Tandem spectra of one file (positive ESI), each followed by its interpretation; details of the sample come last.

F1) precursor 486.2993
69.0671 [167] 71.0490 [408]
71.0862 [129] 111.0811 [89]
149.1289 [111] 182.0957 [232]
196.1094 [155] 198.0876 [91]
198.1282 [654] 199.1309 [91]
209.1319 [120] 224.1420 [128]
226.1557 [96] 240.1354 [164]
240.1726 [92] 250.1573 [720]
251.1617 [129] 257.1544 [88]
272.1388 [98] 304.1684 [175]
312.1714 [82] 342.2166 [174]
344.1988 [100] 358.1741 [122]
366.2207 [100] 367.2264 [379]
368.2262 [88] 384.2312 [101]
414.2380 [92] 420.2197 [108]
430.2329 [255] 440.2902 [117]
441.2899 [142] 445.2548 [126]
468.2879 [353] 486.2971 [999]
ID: Best ion formula, uncertain: C32H40NO3+. This ion alone may not settle the call. It comes off at 847 s.
Peak formulas, by exact mass: 71.0490 C4H7O+; 71.0862 C5H11+; 111.0811 C7H11O+; 182.0957 C13H12N+; 196.1094 C11H16O3+•; 198.1282 C14H16N+; 209.1319 C16H17+; 224.1420 C16H18N+; 250.1573 C18H20N+; 257.1544 C17H21O2+; 272.1388 C17H20O3+•; 304.1684 C21H22NO+; 312.1714 C20H24O3+•; 342.2166 C22H30O3+•; 344.1988 C24H26NO+; 366.2207 C27H28N+; 367.2264 C24H31O3+; 384.2312 C27H30NO+; 468.2879 C32H38NO2+ (loss of H2O); 486.2971 C32H40NO3+ (precursor)

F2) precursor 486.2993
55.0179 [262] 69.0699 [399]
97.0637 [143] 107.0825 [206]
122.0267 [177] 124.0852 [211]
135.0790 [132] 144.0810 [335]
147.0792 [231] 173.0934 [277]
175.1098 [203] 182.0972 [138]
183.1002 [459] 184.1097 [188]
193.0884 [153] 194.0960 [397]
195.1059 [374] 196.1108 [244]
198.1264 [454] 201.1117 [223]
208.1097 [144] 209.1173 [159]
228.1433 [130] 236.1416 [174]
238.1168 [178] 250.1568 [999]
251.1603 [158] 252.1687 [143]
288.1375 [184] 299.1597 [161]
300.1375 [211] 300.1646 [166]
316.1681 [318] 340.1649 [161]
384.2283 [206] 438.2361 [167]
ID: Best ion formula, uncertain: C32H40NO3+. This ion alone may not settle the call. It comes off at 847 s.
Peak formulas, by exact mass: 55.0179 C3H3O+; 69.0699 C5H9+; 97.0637 C6H9O+; 144.0810 C10H10N+; 182.0972 C13H12N+; 183.1002 C10H15O3+; 193.0884 C14H11N+•; 194.0960 C14H12N+; 196.1108 C14H14N+; 198.1264 C14H16N+; 208.1097 C12H16O3+•; 209.1173 C12H17O3+; 236.1416 C17H18N+; 250.1568 C15H22O3+•; 288.1375 C20H18NO+; 300.1375 C21H18NO+; 316.1681 C22H22NO+

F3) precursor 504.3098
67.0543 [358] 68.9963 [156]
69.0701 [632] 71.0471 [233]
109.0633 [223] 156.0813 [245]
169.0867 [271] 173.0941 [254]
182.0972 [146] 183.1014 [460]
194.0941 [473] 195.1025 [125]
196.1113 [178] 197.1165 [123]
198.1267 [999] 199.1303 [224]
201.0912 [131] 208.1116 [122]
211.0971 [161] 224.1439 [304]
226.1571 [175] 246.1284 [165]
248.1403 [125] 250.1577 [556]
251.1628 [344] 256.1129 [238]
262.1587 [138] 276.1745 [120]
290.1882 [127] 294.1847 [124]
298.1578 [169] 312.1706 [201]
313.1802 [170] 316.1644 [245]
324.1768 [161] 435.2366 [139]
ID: Best ion formula, uncertain: C32H42NO4+. A better scan would help confirm this. It comes off at 848 s.
Chance of each structure for C32H41NO4 [M+H]+: Sulpinine A, C=CC(C)(C)c1ccc2c3c([nH]c2c1)C1(C)C(CCC2(O)C45OC4C(O)C(C(=C)C)OC5CCC12C)C3: 0.10; something else: 0.90
Peak formulas, by exact mass: 67.0543 C5H7+; 68.9963 C3HO2+; 69.0701 C5H9+; 156.0813 C11H10N+; 169.0867 C9H13O3+; 182.0972 C13H12N+; 183.1014 C10H15O3+; 194.0941 C11H14O3+•; 195.1025 C11H15O3+; 196.1113 C14H14N+; 197.1165 C11H17O3+; 198.1267 C14H16N+; 201.0912 C13H13O2+; 208.1116 C15H14N+; 211.0971 C11H15O4+; 224.1439 C16H18N+; 246.1284 C18H16N+; 248.1403 C15H20O3+•; 250.1577 C18H20N+; 251.1628 C15H23O3+; 256.1129 C19H14N+; 262.1587 C19H20N+; 276.1745 C20H22N+; 290.1882 C21H24N+; 294.1847 C20H24NO+; 298.1578 C22H20N+; 312.1706 C20H24O3+•; 313.1802 C20H25O3+

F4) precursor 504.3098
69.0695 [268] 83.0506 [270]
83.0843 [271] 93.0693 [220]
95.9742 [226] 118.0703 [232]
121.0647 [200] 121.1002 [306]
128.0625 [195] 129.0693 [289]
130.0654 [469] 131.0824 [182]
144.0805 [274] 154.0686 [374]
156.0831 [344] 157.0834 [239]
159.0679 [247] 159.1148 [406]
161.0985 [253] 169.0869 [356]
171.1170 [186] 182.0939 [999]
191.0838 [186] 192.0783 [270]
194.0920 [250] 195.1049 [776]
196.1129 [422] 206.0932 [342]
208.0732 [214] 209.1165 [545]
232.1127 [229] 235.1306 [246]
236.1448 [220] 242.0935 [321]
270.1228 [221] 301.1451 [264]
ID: Best ion formula, uncertain: C32H42NO4+. A better scan would help confirm this. It comes off at 848 s.
Chance of each structure for C32H41NO4 [M+H]+: Sulpinine A, C=CC(C)(C)c1ccc2c3c([nH]c2c1)C1(C)C(CCC2(O)C45OC4C(O)C(C(=C)C)OC5CCC12C)C3: 0.10; something else: 0.90
Peak formulas, by exact mass: 69.0695 C5H9+; 93.0693 C7H9+; 121.0647 C8H9O+; 121.1002 C9H13+; 128.0625 C10H8+•; 129.0693 C10H9+; 130.0654 C9H8N+; 144.0805 C10H10N+; 159.0679 C10H9NO+•; 171.1170 C13H15+; 182.0939 C10H14O3+•; 192.0783 C11H12O3+•; 195.1049 C14H13N+•; 196.1129 C14H14N+; 206.0932 C12H14O3+•; 208.0732 C11H12O4+•; 209.1165 C12H17O3+; 232.1127 C17H14N+; 242.0935 C15H14O3+•; 301.1451 C21H19NO+•

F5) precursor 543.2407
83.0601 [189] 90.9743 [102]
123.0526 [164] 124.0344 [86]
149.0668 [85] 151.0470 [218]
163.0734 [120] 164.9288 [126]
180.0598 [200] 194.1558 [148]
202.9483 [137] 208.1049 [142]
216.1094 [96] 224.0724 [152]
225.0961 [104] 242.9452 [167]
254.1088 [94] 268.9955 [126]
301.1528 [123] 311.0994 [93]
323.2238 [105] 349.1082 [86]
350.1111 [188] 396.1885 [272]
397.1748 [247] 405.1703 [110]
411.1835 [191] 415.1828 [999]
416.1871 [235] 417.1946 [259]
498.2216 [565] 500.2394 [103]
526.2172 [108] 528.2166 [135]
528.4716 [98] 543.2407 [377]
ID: Neutral losses: CH3NO to 498.2216. By mass alone: 83.0601 C4H7N2+. It comes off at 848 s.

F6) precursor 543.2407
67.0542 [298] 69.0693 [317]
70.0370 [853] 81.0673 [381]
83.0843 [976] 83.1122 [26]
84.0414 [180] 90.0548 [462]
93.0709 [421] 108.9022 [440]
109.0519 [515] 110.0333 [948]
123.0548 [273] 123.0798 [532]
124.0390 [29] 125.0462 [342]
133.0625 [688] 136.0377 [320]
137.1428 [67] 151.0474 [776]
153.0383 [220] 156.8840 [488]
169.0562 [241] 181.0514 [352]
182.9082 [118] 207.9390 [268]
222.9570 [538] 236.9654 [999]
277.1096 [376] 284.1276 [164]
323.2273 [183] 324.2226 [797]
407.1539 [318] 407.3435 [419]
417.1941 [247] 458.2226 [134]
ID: By mass alone: 90.0548 C3H8NO2+, 69.0693 C5H9+, 67.0542 C5H7+. It comes off at 850 s.

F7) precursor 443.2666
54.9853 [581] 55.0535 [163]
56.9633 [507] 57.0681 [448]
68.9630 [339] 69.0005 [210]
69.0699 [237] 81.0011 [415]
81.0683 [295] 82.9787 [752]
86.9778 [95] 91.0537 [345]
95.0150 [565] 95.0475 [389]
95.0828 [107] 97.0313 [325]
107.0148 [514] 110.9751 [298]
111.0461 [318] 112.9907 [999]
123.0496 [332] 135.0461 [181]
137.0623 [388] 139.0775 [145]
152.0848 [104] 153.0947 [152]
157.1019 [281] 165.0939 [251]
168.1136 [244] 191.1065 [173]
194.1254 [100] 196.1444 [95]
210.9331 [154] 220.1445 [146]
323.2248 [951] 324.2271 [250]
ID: By mass alone: 157.1019 C12H13+, 91.0537 C7H7+, 69.0699 C5H9+, 55.0535 C4H7+. Often a marker: 91.0537 (benzyl or tropylium); isomers are possible. It comes off at 852 s.

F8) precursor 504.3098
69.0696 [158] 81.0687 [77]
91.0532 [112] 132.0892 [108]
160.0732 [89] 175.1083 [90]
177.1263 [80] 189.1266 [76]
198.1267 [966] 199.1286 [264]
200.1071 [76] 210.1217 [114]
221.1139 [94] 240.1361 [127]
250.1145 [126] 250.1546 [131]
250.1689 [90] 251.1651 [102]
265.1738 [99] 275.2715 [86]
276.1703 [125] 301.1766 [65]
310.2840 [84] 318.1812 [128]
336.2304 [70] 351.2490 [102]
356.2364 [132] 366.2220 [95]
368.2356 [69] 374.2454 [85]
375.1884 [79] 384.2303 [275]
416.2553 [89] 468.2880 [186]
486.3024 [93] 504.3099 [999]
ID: Best ion formula, uncertain: C32H42NO4+. A better scan would help confirm this. It comes off at 853 s.
Peak formulas, by exact mass: 69.0696 C5H9+; 91.0532 C7H7+; 177.1263 C12H17O+; 189.1266 C13H17O+; 198.1267 C14H16N+; 200.1071 C13H14NO+; 240.1361 C13H20O4+•; 250.1546 C15H22O3+•; 251.1651 C15H23O3+; 275.2715 C20H35+; 276.1703 C17H24O3+•; 318.1812 C19H26O4+•; 336.2304 C23H30NO+; 356.2364 C26H30N+; 368.2356 C27H30N+; 374.2454 C26H32NO+; 384.2303 C27H30NO+; 416.2553 C28H34NO2+ (loss of C4H8O2); 468.2880 C32H38NO2+ (loss of 2 H2O); 486.3024 C32H40NO3+ (loss of H2O); 504.3099 C32H42NO4+ (precursor)

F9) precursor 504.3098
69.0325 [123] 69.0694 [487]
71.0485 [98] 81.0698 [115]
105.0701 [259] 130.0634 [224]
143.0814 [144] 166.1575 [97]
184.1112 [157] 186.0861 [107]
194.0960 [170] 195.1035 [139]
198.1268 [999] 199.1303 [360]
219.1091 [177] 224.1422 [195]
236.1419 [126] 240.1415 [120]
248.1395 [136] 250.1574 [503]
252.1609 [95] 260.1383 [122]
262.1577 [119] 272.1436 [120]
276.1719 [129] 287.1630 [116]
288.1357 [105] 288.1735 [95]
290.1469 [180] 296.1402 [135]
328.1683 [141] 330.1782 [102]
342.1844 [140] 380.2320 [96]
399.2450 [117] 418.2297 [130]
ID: Best ion formula, uncertain: C32H42NO4+. It comes off at 853 s.
Chance of each structure: Sulpinine A, C=CC(C)(C)c1ccc2c3c([nH]c2c1)C1(C)C(CCC2(O)C45OC4C(O)C(C(=C)C)OC5CCC12C)C3 as [M+H]+: 0.13; Terpendole J, CC(C)=CCOC(C)(C)C1OC2CCC3(C)C4(C)c5[nH]c6ccccc6c5CC4CCC3(O)C23OC3C1O as [M+H-H2O]+: 0.05; 9-prenylpaxilline, CC(C)=CCc1ccc2[nH]c3c(c2c1)CC1CCC2(O)C4=CC(=O)C(C(C)(C)O)OC4CCC2(C)C31C as [M+H]+: 0.03; something else: 0.79
Peak formulas, by exact mass: 69.0325 C4H5O+; 69.0694 C5H9+; 71.0485 C4H7O+; 81.0698 C6H9+; 105.0701 C8H9+; 184.1112 C13H14N+; 194.0960 C14H12N+; 195.1035 C14H13N+•; 198.1268 C14H16N+; 224.1422 C16H18N+; 236.1419 C17H18N+; 248.1395 C15H20O3+•; 250.1574 C18H20N+; 262.1577 C19H20N+; 272.1436 C20H18N+; 276.1719 C17H24O3+•; 287.1630 C18H23O3+; 288.1357 C17H20O4+•; 288.1735 C21H22N+; 296.1402 C19H20O3+•; 328.1683 C23H22NO+; 342.1844 C24H24NO+; 418.2297 C31H30O+•

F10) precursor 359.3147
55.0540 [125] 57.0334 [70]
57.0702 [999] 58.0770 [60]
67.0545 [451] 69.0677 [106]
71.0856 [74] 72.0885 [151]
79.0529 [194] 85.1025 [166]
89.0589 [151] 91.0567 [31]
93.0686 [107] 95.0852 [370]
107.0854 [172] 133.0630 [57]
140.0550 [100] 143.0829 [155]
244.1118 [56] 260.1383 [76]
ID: Tentatively the lipid MG 18:0 (C21H42O4, [M+H]+). It comes off at 855 s.
Peak formulas, by exact mass: 55.0540 C4H7+; 57.0334 C3H5O+; 57.0702 C4H9+; 67.0545 C5H7+; 71.0856 C5H11+; 95.0852 C7H11+; 107.0854 C8H11+

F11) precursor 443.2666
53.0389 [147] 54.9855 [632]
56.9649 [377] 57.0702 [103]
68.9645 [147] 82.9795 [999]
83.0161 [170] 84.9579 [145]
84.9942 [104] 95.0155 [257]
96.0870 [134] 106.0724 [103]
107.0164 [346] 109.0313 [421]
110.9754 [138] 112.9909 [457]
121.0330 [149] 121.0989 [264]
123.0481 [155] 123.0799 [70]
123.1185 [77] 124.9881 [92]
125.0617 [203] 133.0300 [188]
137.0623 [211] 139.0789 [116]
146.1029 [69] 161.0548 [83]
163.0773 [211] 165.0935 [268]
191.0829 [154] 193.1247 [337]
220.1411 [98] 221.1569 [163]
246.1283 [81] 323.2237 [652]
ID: By mass alone: 57.0702 C4H9+, 53.0389 C4H5+. It comes off at 856 s.

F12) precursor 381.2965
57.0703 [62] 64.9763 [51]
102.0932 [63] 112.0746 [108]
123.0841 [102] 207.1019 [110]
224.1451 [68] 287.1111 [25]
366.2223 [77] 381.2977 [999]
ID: Best ion formula, uncertain: C21H42NaO4+. A better scan would help confirm this. It comes off at 856 s.

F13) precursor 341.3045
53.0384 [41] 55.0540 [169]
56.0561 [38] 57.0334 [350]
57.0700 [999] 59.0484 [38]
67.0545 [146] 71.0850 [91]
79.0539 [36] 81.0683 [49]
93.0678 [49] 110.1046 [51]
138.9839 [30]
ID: Tentatively the lipid MG 18:0 (C21H42O4, [M+H-H2O]+). It comes off at 856 s.
Peak formulas, by exact mass: 53.0384 C4H5+; 55.0540 C4H7+; 57.0334 C3H5O+; 57.0700 C4H9+; 67.0545 C5H7+; 71.0850 C5H11+

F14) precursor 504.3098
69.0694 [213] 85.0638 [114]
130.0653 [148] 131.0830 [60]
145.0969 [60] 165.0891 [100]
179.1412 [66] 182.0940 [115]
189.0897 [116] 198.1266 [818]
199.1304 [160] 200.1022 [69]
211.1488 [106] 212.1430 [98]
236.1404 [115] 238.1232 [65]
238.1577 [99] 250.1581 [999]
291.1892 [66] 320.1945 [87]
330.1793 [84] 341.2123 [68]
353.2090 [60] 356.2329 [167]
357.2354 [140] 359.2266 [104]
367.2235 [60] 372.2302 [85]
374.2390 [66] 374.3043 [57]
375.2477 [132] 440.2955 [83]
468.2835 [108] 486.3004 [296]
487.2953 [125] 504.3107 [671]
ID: Best ion formula, uncertain: C32H42NO4+. A better scan would help confirm this. It comes off at 857 s.
Peak formulas, by exact mass: 69.0694 C5H9+; 85.0638 C5H9O+; 130.0653 C9H8N+; 182.0940 C10H14O3+•; 189.0897 C12H13O2+; 198.1266 C14H16N+; 211.1488 C16H19+; 212.1430 C15H18N+; 236.1404 C14H20O3+•; 238.1232 C16H16NO+; 238.1577 C17H20N+; 250.1581 C18H20N+; 341.2123 C22H29O3+; 353.2090 C23H29O3+; 356.2329 C23H32O3+•; 372.2302 C26H30NO+; 440.2955 C31H38NO+ (loss of CH2O2 + H2O); 486.3004 C32H40NO3+ (loss of H2O); 504.3107 C32H42NO4+ (precursor)

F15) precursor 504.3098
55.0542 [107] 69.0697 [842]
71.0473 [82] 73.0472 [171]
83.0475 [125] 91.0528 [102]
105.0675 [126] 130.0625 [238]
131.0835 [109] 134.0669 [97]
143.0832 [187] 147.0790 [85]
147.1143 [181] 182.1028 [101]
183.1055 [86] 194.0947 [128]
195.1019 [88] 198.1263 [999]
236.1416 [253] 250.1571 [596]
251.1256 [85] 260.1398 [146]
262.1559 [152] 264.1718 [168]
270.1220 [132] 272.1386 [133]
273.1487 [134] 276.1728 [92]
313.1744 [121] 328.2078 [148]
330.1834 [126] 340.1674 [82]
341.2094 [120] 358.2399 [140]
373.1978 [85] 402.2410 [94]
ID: Best ion formula, uncertain: C32H42NO4+. It comes off at 857 s.
Chance of each structure: Sulpinine A, C=CC(C)(C)c1ccc2c3c([nH]c2c1)C1(C)C(CCC2(O)C45OC4C(O)C(C(=C)C)OC5CCC12C)C3 as [M+H]+: 0.29; Terpendole J, CC(C)=CCOC(C)(C)C1OC2CCC3(C)C4(C)c5[nH]c6ccccc6c5CC4CCC3(O)C23OC3C1O as [M+H-H2O]+: 0.03; something else: 0.68
Peak formulas, by exact mass: 55.0542 C4H7+; 69.0697 C5H9+; 194.0947 C11H14O3+•; 195.1019 C11H15O3+; 198.1263 C14H16N+; 236.1416 C17H18N+; 250.1571 C18H20N+; 260.1398 C16H20O3+•; 262.1559 C16H22O3+•; 264.1718 C16H24O3+•; 272.1386 C17H20O3+•; 273.1487 C17H21O3+; 276.1728 C20H22N+; 330.1834 C23H24NO+; 341.2094 C22H29O3+; 402.2410 C27H32NO2+

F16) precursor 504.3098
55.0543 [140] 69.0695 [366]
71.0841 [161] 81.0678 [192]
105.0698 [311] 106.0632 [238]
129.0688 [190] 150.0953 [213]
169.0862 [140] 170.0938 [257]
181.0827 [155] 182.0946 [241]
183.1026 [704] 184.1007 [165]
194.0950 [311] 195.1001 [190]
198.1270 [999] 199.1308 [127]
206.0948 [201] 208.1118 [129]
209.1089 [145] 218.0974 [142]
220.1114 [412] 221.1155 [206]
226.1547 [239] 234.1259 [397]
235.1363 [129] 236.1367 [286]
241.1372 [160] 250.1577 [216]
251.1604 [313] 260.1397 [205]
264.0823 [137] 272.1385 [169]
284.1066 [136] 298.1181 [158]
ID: Best ion formula, uncertain: C32H42NO4+. It comes off at 857 s.
Chance of each structure for C32H41NO4 [M+H]+: Sulpinine A, C=CC(C)(C)c1ccc2c3c([nH]c2c1)C1(C)C(CCC2(O)C45OC4C(O)C(C(=C)C)OC5CCC12C)C3: 0.35; something else: 0.65
Peak formulas, by exact mass: 55.0543 C4H7+; 69.0695 C5H9+; 105.0698 C8H9+; 129.0688 C10H9+; 169.0862 C9H13O3+; 182.0946 C10H14O3+•; 194.0950 C14H12N+; 195.1001 C11H15O3+; 198.1270 C14H16N+; 206.0948 C15H12N+; 208.1118 C15H14N+; 218.0974 C16H12N+; 220.1114 C16H14N+; 234.1259 C17H16N+; 235.1363 C17H17N+•; 250.1577 C18H20N+; 260.1397 C16H20O3+•; 298.1181 C18H18O4+•

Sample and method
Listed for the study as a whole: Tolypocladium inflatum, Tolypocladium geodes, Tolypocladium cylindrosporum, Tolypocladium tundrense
Mass spectrometer: 6545 Q-TOF LC/MS
Preparation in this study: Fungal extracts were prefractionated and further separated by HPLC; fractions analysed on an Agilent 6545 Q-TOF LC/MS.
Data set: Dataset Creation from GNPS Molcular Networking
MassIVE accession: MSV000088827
